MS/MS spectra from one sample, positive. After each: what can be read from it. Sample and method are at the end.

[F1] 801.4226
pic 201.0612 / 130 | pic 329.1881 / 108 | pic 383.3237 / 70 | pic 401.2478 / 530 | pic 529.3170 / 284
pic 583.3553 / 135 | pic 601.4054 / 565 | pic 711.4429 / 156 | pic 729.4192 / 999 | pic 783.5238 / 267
Tentative composition C40H65O16+. This scan alone may not settle the call. Observed at 11.3 min.

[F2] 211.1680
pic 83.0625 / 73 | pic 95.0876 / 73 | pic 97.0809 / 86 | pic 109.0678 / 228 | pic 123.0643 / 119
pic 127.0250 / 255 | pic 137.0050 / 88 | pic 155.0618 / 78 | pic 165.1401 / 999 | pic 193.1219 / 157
Composition C13H23O2+; not identified further. This scan alone may not settle the call. Much of the strong signal is not assigned to this ion. Observed at 11.4 min.

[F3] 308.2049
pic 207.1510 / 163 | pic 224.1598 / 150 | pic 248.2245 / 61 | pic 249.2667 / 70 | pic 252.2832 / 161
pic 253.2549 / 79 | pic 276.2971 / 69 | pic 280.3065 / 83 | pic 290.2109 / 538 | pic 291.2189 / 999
Tentative composition C14H30NO6+. This ion alone may not settle the call. Much of the strong signal is not assigned to this ion. Observed at 11.5 min.

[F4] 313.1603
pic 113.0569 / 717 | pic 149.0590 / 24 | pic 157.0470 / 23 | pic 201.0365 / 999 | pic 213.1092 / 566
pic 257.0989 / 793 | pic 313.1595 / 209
Mass differences fit C4H8 to 257.0989. Likely formula C14H26O6 ([M+Na]+, ion C14H26NaO6+). Confidence 0.74. Observed at 11.5 min.
Chance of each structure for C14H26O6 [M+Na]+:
- CC(C)(C)OC(=O)OCCCCOC(=O)OC(C)(C)C (in silico) (0.14)
- none of these (0.86)

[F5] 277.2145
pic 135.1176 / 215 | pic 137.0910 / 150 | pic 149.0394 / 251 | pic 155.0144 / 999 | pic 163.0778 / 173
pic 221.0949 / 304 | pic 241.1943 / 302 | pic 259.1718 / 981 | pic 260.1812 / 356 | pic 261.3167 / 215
Mass differences fit 2 H2O to 241.1943. Composition C18H29O2+; not identified further. This scan alone may not settle the call. Much of the strong signal is not assigned to this ion. Observed at 11.6 min.

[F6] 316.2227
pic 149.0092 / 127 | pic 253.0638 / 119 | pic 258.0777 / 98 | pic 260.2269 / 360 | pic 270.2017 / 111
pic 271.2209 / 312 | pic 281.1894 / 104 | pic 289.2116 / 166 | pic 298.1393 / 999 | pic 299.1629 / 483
Tentative composition C18H31NNaO2+. This ion alone may not settle the call. Observed at 11.6 min.

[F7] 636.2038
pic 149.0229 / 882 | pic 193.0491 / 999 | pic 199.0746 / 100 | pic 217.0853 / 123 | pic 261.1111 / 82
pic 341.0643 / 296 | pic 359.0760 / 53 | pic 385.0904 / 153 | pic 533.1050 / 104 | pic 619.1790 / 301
Mass differences fit NH3 to 619.1790. Likely formula C33H30O12 ([M+NH4]+, ion C33H34NO12+). Confidence 0.87. Observed at 11.6 min.

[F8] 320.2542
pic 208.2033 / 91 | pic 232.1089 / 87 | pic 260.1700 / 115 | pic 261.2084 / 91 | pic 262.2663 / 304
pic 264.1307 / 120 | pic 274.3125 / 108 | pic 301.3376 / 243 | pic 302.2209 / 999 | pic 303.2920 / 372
Tentative composition C18H35NNaO2+. This ion alone may not settle the call. Observed at 11.7 min.

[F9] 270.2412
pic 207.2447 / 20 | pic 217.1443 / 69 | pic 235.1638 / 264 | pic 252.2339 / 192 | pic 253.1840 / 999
Tentative composition C16H32NO2+. This scan alone may not settle the call. Much of the strong signal is not assigned to this ion. Observed at 11.8 min.

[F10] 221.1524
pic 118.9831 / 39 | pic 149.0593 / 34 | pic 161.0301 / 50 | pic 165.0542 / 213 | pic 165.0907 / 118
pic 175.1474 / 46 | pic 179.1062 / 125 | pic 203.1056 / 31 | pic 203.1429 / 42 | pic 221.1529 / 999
Mass differences fit H2O to 203.1429, C3H6 to 179.1062, CH2O2 to 175.1474, C4H8 to 165.0907. Likely formula C14H20O2 ([M+H]+, ion C14H21O2+). Confidence 0.74. Observed at 11.9 min.

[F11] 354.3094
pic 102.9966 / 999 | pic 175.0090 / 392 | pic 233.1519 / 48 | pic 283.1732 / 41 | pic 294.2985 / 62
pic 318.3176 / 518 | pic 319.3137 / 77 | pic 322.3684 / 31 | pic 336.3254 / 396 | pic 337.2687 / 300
Reads as siloxane background ion. This scan alone may not settle the call. Confidence 0.93. Observed at 12.0 min.

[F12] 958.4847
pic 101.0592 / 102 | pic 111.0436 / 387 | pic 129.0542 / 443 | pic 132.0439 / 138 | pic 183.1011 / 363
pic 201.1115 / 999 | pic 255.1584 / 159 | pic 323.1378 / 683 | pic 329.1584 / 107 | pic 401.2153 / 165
Low-mass fragments fit 129.0542 C6H9O3+, 111.0436 C6H7O2+, 101.0592 C5H9O2+. Observed at 12.0 min.

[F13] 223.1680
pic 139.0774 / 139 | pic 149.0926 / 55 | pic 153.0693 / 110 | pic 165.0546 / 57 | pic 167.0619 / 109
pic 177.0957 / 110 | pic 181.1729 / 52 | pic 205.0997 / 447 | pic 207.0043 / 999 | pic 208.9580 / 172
Reads as siloxane background ion. This scan alone may not settle the call. Confidence 0.93. Observed at 12.1 min.

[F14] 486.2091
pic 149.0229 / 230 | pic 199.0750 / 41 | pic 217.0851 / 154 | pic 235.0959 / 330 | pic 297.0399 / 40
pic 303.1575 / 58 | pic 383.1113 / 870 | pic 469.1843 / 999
Mass differences fit NH3 to 469.1843. Likely formula C26H28O8 ([M+NH4]+, ion C26H32NO8+). Confidence 0.79. Observed at 12.1 min.
Chance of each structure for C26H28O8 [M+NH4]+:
- CC1(C)COC(=O)c2ccc(cc2)C(=O)OCC(C)(C)COC(=O)c2ccc(cc2)C(=O)OC1 (0.23)
- CC1(C)COC(=O)c2cccc(c2)C(=O)OCC(C)(C)COC(=O)c2cccc(c2)C(=O)OC1 (0.20)
- CC1(C)COC(=O)c2ccccc2C(=O)OCC(C)(C)COC(=O)c2ccccc2C(=O)OC1 (0.17)
- O=C1OCCCCCOC(=O)c2ccc(cc2)C(=O)OCCCCCOC(=O)c2ccc1cc2 (0.04)
- none of these (0.36)

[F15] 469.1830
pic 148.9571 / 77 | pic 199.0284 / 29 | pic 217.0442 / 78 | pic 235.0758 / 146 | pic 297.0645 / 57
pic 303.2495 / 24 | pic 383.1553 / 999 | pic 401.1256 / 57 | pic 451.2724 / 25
Tentative composition C26H29O8+. This ion alone may not settle the call. Much of the strong signal is not assigned to this ion. Observed at 12.1 min.

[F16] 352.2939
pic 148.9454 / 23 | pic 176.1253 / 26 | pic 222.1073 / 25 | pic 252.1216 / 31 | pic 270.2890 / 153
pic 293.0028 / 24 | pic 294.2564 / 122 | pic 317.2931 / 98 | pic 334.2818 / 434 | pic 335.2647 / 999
Tentative composition C20H38N3O2+. Observed at 12.2 min.

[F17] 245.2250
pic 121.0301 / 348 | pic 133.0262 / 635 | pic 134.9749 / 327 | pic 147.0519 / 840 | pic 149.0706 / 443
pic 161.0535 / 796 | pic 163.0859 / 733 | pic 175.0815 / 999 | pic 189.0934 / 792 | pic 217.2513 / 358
Composition C18H29+; not identified further. This scan alone may not settle the call. Much of the strong signal is not assigned to this ion. Observed at 12.2 min.

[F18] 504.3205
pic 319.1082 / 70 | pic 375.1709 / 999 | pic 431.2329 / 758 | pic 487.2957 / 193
Mass differences fit NH3 to 487.2957. Tentative composition C29H47NO4P+. Confidence 0.59. Observed at 12.2 min.
Chance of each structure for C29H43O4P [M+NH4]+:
- CC(C)(C)c1cc2c(c(C(C)(C)C)c1)OP(=O)(O)Oc1c(cc(C(C)(C)C)cc1C(C)(C)C)C2 (0.47)
- none of these (0.53)

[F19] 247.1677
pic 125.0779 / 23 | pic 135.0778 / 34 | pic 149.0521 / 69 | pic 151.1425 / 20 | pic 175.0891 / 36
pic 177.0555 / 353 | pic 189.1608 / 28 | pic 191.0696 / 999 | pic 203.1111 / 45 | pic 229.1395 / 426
Composition C16H23O2+; not identified further. This scan alone may not settle the call. Much of the strong signal is not assigned to this ion. Observed at 12.3 min.

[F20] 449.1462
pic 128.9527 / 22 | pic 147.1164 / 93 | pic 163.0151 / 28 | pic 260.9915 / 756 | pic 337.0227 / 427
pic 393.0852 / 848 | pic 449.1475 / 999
Mass differences fit C4H8 to 393.0852. Low-mass fragments fit 147.1164 C11H15+. Formula candidates: C19H31O8P2+ 0.35; C24H27NaO5P+ 0.15. Observed at 12.4 min.

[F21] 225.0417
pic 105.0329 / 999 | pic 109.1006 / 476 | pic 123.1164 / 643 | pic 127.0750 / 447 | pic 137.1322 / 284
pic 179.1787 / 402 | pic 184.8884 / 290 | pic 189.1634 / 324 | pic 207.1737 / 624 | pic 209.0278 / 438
Low-mass fragments fit 127.0750 C7H11O2+. Observed at 12.5 min.

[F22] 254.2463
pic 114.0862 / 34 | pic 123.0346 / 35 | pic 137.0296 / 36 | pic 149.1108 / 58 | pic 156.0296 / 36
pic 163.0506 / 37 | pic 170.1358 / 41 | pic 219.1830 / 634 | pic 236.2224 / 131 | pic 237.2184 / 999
Tentative composition C16H32NO+. Observed at 12.5 min.

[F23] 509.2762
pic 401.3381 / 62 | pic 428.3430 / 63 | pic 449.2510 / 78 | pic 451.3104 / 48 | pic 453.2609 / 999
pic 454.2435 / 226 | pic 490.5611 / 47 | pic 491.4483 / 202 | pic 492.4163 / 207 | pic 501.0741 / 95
Composition C29H43NaO4P+; not identified further. This ion alone may not settle the call. Observed at 12.5 min.

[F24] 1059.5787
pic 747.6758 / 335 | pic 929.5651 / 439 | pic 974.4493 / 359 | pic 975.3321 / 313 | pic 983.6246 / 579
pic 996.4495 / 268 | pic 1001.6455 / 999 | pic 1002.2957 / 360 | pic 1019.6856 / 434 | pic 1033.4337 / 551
Tentative composition C52H87N2O20+. This ion alone may not settle the call. Much of the strong signal is not assigned to this ion. Observed at 12.6 min.

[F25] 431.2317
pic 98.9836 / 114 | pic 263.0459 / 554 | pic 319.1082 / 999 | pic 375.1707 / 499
Mass differences fit C4H8 to 375.1707. Formula candidates: C25H36O4P+ 0.35. Observed at 12.8 min.

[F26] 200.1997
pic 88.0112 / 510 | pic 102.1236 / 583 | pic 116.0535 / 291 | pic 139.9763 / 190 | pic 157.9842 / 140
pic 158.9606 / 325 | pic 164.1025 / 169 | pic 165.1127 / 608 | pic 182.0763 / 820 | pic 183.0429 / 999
Tentative composition C12H26NO+. Much of the strong signal is not assigned to this ion. Observed at 13.0 min.

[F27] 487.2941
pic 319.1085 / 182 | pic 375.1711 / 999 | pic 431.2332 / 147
Mass differences fit C4H8 to 431.2332. Tentatively CC(C)(C)c1cc2c(c(C(C)(C)C)c1)OP(=O)(O)Oc1c(cc(C(C)(C)C)cc1C(C)(C)C)C2 (C29H43O4P, [M+H]+). Likely class: Organic phosphoric acids and derivatives. Confidence 0.54. Observed at 13.1 min.
Chance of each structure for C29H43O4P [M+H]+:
- CC(C)(C)c1cc2c(c(C(C)(C)C)c1)OP(=O)(O)Oc1c(cc(C(C)(C)C)cc1C(C)(C)C)C2 (0.54)
- CC(C)(C)c1ccc2c(C(C)(C)C)c1Cc1c(C(C)(C)C)ccc(c1C(C)(C)C)OP(=O)(O)O2 (0.04)
- COP1(=O)Oc2c(cc(C(C)(C)C)cc2C(C)(C)C)-c2cc(C(C)(C)C)cc(C(C)(C)C)c2O1 (0.04)
- CC(C)(C)c1cc2c(c(C(C)(C)C)c1)Cc1c(cc(C(C)(C)C)cc1C(C)(C)C)OP(=O)(O)O2 (0.04)
- none of these (0.34)

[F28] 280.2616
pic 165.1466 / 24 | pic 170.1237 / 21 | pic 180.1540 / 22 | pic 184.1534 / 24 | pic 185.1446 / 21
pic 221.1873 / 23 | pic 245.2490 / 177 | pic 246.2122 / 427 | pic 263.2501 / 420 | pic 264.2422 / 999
Composition C18H34NO+; not identified further. This scan alone may not settle the call. Much of the strong signal is not assigned to this ion. Observed at 13.1 min.

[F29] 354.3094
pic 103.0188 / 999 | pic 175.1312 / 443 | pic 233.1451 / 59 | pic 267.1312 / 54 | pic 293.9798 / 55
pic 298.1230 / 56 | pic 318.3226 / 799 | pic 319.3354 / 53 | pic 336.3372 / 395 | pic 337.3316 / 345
Reads as siloxane background ion. This scan alone may not settle the call. Confidence 0.93. Observed at 13.2 min.

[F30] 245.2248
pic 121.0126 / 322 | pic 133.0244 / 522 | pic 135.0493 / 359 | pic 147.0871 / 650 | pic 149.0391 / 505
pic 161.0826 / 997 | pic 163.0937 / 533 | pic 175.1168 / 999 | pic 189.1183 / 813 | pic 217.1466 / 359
Composition C18H29+; not identified further. This scan alone may not settle the call. Much of the strong signal is not assigned to this ion. Observed at 13.2 min.

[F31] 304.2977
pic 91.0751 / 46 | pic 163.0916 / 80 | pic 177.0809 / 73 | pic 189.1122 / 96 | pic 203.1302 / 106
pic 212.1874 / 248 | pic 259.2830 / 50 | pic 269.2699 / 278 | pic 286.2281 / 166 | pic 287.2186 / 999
Tentative composition C21H38N+. Much of the strong signal is not assigned to this ion. Observed at 13.2 min.

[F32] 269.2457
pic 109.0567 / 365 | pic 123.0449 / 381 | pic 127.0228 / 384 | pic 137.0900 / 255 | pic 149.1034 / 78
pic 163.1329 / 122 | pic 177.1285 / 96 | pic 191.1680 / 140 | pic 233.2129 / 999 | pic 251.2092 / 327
Composition C17H33O2+; not identified further. This scan alone may not settle the call. Much of the strong signal is not assigned to this ion. Observed at 13.3 min.

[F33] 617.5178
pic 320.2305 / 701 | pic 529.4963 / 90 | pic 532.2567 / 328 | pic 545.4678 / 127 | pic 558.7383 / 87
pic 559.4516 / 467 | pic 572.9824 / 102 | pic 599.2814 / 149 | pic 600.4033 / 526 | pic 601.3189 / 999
Tentative composition C36H70N2NaO4+. This ion alone may not settle the call. Much of the strong signal is not assigned to this ion. Observed at 13.3 min.

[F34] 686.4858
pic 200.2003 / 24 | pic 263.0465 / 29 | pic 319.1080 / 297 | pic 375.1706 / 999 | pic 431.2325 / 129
Formula candidates: C41H69NO5P+ 0.33. Observed at 13.3 min.

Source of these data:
Sample origin: Homo sapiens
MS platform: LTQ Orbitrap Velos
Material: Calu-3 2B4 cells
Time: 24 hours
Method: lipidomics, positive mode
Treatment: mock infection
Data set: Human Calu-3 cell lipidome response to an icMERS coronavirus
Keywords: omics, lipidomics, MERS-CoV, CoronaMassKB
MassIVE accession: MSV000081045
